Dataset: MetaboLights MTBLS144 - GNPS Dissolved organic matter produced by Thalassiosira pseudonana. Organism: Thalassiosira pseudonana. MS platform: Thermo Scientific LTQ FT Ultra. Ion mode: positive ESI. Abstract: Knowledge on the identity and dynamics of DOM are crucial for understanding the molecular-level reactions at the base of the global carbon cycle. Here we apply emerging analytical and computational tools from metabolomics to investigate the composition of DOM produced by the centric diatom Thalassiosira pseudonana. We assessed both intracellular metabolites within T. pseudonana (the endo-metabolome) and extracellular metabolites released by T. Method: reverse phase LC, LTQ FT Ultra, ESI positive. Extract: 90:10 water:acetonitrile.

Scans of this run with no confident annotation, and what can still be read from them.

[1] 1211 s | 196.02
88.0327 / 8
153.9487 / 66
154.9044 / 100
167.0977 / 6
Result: Likely inorganic or metal-containing ion. Confidence 0.80.

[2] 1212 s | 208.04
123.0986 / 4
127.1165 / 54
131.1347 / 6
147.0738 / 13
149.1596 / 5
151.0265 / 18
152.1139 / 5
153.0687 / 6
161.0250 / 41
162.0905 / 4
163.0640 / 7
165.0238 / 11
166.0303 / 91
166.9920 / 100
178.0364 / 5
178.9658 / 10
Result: Likely inorganic or metal-containing ion. This scan alone may not settle the call. Confidence 0.78.

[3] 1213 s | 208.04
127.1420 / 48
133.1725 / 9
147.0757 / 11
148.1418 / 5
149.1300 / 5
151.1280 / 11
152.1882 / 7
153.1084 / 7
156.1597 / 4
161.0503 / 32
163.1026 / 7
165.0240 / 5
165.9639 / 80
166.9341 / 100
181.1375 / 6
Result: Likely inorganic or metal-containing ion. This scan alone may not settle the call. Confidence 0.78.

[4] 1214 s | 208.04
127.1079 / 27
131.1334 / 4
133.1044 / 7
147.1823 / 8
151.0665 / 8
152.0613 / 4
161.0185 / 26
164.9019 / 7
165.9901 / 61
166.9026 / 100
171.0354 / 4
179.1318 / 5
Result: Likely inorganic or metal-containing ion. This scan alone may not settle the call. Confidence 0.60.

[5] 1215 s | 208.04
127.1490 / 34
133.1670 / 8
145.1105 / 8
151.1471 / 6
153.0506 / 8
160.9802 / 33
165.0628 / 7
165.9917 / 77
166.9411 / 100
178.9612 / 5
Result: Likely inorganic or metal-containing ion. This scan alone may not settle the call. Confidence 0.78.

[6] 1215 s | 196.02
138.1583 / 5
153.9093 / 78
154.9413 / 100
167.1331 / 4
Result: Likely inorganic or metal-containing ion. This scan alone may not settle the call. Confidence 0.78.

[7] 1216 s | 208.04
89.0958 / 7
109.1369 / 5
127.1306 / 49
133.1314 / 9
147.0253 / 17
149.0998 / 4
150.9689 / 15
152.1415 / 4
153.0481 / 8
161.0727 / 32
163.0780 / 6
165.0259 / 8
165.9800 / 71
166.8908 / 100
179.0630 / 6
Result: Likely inorganic or metal-containing ion. This scan alone may not settle the call. Confidence 0.76.

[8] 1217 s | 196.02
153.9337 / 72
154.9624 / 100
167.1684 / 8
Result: Likely inorganic or metal-containing ion. This scan alone may not settle the call. Confidence 0.78.

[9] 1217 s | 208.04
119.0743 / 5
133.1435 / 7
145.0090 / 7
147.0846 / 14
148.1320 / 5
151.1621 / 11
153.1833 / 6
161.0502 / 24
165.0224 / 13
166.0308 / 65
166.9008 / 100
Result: Likely inorganic or metal-containing ion. This scan alone may not settle the call. Confidence 0.76.

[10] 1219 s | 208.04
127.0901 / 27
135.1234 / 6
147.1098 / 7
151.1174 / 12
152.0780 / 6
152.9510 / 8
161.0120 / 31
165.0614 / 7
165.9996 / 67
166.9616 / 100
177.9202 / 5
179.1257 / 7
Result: Likely inorganic or metal-containing ion. This scan alone may not settle the call. Confidence 0.78.

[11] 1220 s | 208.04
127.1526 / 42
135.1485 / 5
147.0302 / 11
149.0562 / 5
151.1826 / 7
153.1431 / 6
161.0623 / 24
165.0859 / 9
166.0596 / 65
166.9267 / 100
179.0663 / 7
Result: Likely inorganic or metal-containing ion. This scan alone may not settle the call. Confidence 0.78.

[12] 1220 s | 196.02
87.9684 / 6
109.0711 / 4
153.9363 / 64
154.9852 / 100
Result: Likely inorganic or metal-containing ion. This scan alone may not settle the call. Confidence 0.78.

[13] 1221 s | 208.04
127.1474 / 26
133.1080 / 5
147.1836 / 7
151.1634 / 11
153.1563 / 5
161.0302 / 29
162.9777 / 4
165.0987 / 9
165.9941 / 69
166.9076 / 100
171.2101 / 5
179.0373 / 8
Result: Likely inorganic or metal-containing ion. This scan alone may not settle the call. Confidence 0.75.

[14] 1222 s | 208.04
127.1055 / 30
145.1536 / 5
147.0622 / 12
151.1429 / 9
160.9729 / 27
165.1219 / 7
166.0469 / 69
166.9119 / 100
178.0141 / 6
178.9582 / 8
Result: Likely inorganic or metal-containing ion. This scan alone may not settle the call. Confidence 0.74.

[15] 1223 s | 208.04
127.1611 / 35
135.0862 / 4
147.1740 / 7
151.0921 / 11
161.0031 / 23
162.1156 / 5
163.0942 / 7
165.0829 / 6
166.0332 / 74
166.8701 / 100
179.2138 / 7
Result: Likely inorganic or metal-containing ion. This scan alone may not settle the call. Confidence 0.78.

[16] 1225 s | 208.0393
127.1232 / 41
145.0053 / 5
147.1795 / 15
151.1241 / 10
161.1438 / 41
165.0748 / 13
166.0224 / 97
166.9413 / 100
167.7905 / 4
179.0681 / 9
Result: Likely inorganic or metal-containing ion. This scan alone may not settle the call. Confidence 0.77.
